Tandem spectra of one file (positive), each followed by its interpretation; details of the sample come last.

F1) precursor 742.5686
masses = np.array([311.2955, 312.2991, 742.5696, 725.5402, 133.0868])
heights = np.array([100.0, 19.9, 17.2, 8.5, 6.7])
annotation = ["C20H39O2+", "", "C38H80NO12+ precursor", "", "C6H13O3+"]
-> Tentatively CCCCCCCCCCCCCCCCCC(=O)OCCOCCOCCOCCOCCOCCOCCOCCOCCOCCO or a related isomer (C38H76O12, [M+NH4]+). Confidence 0.69. Eluted at 410 s.
Ranked candidates for C38H76O12 [M+NH4]+: CCCCCCCCCCCCCCCCCC(=O)OCCOCCOCCOCCOCCOCCOCCOCCOCCOCCO 69%; something else 31%

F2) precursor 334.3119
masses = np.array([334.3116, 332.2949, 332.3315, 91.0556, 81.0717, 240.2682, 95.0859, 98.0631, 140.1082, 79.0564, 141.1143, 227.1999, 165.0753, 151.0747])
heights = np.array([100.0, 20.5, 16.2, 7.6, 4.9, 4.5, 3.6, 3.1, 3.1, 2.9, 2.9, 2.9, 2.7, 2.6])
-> Tentative composition C22H40NO+. Eluted at 412 s.

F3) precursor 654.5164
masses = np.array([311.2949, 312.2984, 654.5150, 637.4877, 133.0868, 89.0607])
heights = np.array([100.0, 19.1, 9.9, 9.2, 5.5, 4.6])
annotation = ["C20H39O2+", "", "C34H72NO10+ precursor", "", "", ""]
-> [M+NH4]+ of C34H68O10; probably CCCCCCCCCCCCCCCCCC(=O)OCCOCCOCCOCCOCCOCCOCCOCCO or a near isomer. Confidence 0.73. Eluted at 413 s.
Ranked candidates for C34H68O10 [M+NH4]+: CCCCCCCCCCCCCCCCCC(=O)OCCOCCOCCOCCOCCOCCOCCOCCO 73%; something else 27%

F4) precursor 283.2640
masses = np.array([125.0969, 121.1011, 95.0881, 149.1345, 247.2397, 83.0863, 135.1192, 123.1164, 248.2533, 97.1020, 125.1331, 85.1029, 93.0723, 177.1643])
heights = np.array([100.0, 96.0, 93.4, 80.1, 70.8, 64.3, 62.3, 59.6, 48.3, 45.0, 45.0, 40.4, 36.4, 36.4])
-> Ion formula C18H35O2+; adduct and structure open. Much of the strong signal is not assigned to this ion. Eluted at 414 s.

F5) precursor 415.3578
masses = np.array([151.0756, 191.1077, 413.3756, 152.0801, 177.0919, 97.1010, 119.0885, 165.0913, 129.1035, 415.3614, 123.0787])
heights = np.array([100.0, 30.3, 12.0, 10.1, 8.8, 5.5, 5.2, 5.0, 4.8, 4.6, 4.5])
annotation = ["C9H11O2+", "C12H15O2+", "", "", "C11H13O2+", "C7H13+", "", "C10H13O2+", "", "C28H47O2+ precursor", ""]
-> Tentative composition C28H47O2+. Confidence 0.87. Eluted at 414 s.
Ranked candidates for C28H46O2 [M+H]+: CC(C)=CCCC(C)CCCC(C)CCCC1(C)CCc2cc(O)c(C)c(C)c2O1 14%; CC(C)=CCCC(C)CCCC(C)CCCC1(C)CCc2c(C)c(O)cc(C)c2O1 13%; something else 73%

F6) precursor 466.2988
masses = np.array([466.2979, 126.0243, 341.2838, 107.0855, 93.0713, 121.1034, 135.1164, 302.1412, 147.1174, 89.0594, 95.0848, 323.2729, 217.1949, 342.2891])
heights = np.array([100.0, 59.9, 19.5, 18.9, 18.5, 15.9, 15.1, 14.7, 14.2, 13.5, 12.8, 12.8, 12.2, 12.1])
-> By mass alone: 147.1174 C11H15+, 107.0855 C8H11+, 93.0713 C7H9+, 89.0594 C4H9O2+. Possible markers: 89.0594 (polyethylene glycol unit). No confident formula. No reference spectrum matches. Eluted at 420 s.

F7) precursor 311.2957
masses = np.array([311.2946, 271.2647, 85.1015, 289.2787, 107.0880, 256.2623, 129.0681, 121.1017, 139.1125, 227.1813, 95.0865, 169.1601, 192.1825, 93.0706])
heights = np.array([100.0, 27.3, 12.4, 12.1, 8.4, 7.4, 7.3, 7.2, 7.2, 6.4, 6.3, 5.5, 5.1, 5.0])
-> Ion formula C20H39O2+; adduct and structure open. Eluted at 424 s.

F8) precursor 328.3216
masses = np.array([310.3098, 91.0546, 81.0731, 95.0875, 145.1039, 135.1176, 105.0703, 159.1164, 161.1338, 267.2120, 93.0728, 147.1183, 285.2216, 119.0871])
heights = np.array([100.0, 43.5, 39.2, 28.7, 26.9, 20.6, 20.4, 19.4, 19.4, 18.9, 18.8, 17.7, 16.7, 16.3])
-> Tentative composition C20H42NO2+. Eluted at 427 s.

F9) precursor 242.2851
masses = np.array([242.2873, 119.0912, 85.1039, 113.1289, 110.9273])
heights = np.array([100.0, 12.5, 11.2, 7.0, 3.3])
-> Ion formula C16H36N+; adduct and structure open. Eluted at 427 s.

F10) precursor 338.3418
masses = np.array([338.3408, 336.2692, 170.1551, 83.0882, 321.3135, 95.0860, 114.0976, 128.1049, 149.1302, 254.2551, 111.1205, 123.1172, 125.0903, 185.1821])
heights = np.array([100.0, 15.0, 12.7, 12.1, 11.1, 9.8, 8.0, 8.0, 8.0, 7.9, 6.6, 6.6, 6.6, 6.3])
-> By mass alone: 170.1551 C10H20NO+, 123.1172 C9H15+, 95.0860 C7H11+. No confident formula. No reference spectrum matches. Eluted at 430 s.

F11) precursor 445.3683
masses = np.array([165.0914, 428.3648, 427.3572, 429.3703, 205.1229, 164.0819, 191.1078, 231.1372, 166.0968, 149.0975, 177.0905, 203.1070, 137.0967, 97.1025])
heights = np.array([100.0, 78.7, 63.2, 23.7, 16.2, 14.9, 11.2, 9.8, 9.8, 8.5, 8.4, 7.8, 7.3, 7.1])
annotation = ["C10H13O2+", "", "C29H47O2+ (H2O lost)", "", "C13H17O2+", "", "C12H15O2+", "", "", "C10H13O+", "", "C13H15O2+", "C9H13O+", "C7H13+"]
-> Likely formula C29H48O3 ([M+H]+, ion C29H49O3+). Likely class: Prenol lipids. Confidence 0.85. Eluted at 430 s.
Ranked candidates for C29H48O3 [M+H]+: Cc1c(C)c2c(c(C)c1O)CC(=O)C(C)(CCCC(C)CCCC(C)CCCC(C)C)O2 4%; Cc1c(C)c2c(c(C)c1O)CCC(C)(CCCC(C)CCCC(C)CCCC(C)C=O)O2 (in silico) 3%; Cc1c(C)c2c(c(C)c1O)CCC(C)(CCCC(C)CCCC(C)CCCC1(C)CO1)O2 (in silico) 3%; something else 90%

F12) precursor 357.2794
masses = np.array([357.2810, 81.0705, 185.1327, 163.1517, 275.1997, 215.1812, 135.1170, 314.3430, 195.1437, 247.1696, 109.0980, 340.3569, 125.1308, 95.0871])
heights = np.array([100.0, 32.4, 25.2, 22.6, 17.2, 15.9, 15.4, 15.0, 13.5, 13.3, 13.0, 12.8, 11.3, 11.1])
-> Ion formula C24H37O2+; adduct and structure open. Eluted at 430 s.

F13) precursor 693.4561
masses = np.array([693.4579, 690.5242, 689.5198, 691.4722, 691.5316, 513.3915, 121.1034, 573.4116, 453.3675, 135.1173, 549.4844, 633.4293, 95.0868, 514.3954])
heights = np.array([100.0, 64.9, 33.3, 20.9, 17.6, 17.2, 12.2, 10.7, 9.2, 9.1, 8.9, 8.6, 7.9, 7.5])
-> Precursor loses C6H12O6 to 513.3915. By mass alone: 135.1173 C10H15+, 95.0868 C7H11+. No confident formula. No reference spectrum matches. Eluted at 435 s.

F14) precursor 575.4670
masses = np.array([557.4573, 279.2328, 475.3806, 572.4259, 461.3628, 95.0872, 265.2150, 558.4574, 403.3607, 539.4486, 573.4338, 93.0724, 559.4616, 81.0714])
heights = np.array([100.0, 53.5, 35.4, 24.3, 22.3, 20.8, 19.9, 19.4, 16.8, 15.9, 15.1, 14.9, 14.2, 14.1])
annotation = ["C36H61O4+ (H2O lost)", "C18H31O2+", "C30H51O4+", "", "C29H49O4+", "", "", "", "C27H47O2+", "C36H59O3+ (2 H2O lost)", "", "", "", ""]
-> Tentative composition C36H63O5+. Confidence 0.84. Eluted at 435 s.

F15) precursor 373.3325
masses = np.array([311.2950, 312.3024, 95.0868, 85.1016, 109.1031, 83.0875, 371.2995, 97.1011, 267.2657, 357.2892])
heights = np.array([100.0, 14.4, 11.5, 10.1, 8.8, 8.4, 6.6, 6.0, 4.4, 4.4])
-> Tentative formulas, best first: C22H45O4+ (score 0.66, explains 43%). Top candidate: [M+H]+ of C22H44O4. If C22H45O4+: peaks explained: 311.2950 C20H39O2+, 97.1011 C7H13+, 95.0868 C7H11+, 85.1016 C6H13+. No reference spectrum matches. Eluted at 440 s.

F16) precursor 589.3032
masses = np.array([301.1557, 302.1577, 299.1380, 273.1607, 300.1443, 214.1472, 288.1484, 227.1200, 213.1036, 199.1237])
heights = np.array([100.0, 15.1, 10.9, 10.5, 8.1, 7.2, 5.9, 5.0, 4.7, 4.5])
annotation = ["C17H21N2O3+", "", "", "C16H21N2O2+", "", "", "", "C14H15N2O+", "C13H13N2O+", "C13H15N2+"]
-> Tentative composition C33H41N4O6+. Confidence 0.78. Eluted at 441 s.

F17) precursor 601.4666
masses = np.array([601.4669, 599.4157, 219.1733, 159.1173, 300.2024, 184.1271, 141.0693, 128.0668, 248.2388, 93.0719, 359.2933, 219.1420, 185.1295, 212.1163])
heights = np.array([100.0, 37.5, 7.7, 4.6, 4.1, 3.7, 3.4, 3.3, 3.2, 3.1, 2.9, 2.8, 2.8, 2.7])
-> By mass alone: 159.1173 C12H15+. No confident formula. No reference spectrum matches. Eluted at 441 s.

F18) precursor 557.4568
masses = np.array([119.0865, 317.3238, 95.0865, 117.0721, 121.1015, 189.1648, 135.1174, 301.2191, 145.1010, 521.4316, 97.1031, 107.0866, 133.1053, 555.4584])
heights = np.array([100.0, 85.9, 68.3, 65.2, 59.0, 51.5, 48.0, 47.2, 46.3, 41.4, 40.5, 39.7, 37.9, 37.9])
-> Tentative composition C36H61O4+. Eluted at 442 s.

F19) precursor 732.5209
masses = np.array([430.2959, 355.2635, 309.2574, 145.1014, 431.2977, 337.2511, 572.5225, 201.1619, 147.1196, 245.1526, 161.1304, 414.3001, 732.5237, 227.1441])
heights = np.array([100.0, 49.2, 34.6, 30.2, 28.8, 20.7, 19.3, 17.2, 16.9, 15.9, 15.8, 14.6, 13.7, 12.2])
annotation = ["C26H40NO4+", "C24H35O2+", "", "C11H13+", "", "", "C41H66N+", "", "", "", "", "", "C46H70NO6+ precursor", "C16H19O+"]
-> Likely formula C46H69NO6 ([M+H]+, ion C46H70NO6+). Confidence 0.90. Eluted at 446 s.
Ranked candidates for C46H69NO6 [M+H]+: CCC=CCC=CCC=CCC=CCC=CCCCC(=O)OC1CCC2(C)C(CCC3C2CC(=O)C2(C)C(C(C)CCC(=O)NCC(=O)O)CCC32)C1 (in silico) 20%; something else 80%

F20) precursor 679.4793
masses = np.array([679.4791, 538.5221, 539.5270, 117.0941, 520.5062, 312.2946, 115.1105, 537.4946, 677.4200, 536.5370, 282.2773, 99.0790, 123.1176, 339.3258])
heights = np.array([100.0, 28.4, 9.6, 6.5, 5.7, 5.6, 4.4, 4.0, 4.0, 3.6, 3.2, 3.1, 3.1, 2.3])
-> By mass alone: 123.1176 C9H15+. No confident formula. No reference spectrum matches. Eluted at 449 s.

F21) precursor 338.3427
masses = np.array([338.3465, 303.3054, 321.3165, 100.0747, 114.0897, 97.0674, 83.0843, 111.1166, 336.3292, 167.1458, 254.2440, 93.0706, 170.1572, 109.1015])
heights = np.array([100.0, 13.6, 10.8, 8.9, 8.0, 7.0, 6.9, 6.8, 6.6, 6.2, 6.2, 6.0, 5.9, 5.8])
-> Precursor loses NH3 to 321.3165, H2O + NH3 to 303.3054. By mass alone: 111.1166 C8H15+, 109.1015 C8H13+, 93.0706 C7H9+. No confident formula. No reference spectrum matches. Eluted at 453 s.

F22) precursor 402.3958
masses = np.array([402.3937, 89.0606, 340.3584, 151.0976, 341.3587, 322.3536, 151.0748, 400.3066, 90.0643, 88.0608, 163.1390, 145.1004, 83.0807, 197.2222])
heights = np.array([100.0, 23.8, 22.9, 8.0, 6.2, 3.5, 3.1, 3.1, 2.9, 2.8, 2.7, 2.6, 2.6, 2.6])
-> Tentative composition C24H52NO3+. Eluted at 458 s.

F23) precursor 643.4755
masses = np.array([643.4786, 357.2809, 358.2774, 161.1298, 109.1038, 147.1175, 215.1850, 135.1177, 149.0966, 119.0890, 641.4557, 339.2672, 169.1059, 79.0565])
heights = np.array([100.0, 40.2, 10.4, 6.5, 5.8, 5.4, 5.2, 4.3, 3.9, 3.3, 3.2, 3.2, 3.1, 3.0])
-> By mass alone: 147.1175 C11H15+, 135.1177 C10H15+. No confident formula. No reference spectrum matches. Eluted at 459 s.

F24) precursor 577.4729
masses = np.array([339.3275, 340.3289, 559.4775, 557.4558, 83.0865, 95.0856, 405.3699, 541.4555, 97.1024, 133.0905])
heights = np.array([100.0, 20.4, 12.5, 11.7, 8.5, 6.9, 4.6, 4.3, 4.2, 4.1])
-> By mass alone: 95.0856 C7H11+, 83.0865 C6H11+. No confident formula. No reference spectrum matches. Eluted at 460 s.

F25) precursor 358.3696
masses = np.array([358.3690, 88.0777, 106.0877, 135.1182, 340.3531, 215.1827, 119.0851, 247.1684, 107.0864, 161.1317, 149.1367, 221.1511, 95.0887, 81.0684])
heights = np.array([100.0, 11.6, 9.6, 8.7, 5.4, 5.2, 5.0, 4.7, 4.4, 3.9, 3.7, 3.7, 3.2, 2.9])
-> By mass alone: 135.1182 C10H15+, 107.0864 C8H11+, 106.0877 C4H12NO2+. No confident formula. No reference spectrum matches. Eluted at 462 s.

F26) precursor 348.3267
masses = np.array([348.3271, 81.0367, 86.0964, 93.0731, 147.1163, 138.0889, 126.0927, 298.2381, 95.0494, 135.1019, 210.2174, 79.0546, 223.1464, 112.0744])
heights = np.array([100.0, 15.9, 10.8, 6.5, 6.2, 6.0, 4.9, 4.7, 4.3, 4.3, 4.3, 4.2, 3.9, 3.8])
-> Tentative composition C23H42NO+. Eluted at 467 s.

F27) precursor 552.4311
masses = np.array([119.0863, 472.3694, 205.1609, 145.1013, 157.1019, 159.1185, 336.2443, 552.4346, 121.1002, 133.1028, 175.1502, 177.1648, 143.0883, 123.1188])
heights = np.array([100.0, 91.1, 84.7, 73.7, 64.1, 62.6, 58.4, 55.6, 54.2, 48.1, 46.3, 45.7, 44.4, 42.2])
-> By mass alone: 159.1185 C12H15+, 157.1019 C12H13+, 145.1013 C11H13+, 133.1028 C10H13+, 119.0863 C9H11+. No confident formula. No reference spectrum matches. Eluted at 468 s.

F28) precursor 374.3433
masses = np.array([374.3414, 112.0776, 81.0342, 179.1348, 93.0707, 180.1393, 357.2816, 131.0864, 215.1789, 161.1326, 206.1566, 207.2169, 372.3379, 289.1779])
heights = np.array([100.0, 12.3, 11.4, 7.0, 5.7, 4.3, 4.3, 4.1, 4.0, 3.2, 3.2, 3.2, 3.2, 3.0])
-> By mass alone: 161.1326 C12H17+, 131.0864 C10H11+, 93.0707 C7H9+, 81.0342 C5H5O+. No confident formula. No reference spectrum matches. Eluted at 469 s.

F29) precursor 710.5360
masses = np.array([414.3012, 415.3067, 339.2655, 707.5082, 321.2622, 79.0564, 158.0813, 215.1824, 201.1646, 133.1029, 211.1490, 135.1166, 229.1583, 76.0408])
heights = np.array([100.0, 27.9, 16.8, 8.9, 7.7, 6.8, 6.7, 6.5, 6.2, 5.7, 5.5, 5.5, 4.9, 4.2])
annotation = ["C26H40NO3+", "", "", "", "", "", "C7H12NO3+", "", "C15H21+", "C10H13+", "C16H19+", "", "", ""]
-> Likely formula C44H71NO6 ([M+H]+, ion C44H72NO6+). This scan alone may not settle the call. Confidence 0.88. Eluted at 471 s.
Ranked candidates for C44H71NO6 [M+H]+: CCCCCC=CCC=CCCCCCCCC(=O)OC1CCC2(C)C(CCC3C2CC(=O)C2(C)C(C(C)CCC(=O)NCC(=O)O)CCC32)C1 (in silico) 13%; something else 87%

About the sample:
Sample origin: Homo sapiens
MS platform: maXis
Preparation in this study: Fecal extracts analysed by untargeted LC-MS/MS on a Bruker maXis qTOF mass spectrometer.
Sample: material: feces; method: maXis qTOF LC-MS/MS; plant types per week: fewer than 5
Project: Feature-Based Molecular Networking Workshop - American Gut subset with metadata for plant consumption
Tags: AMG, workshop, feature-based molecular networking
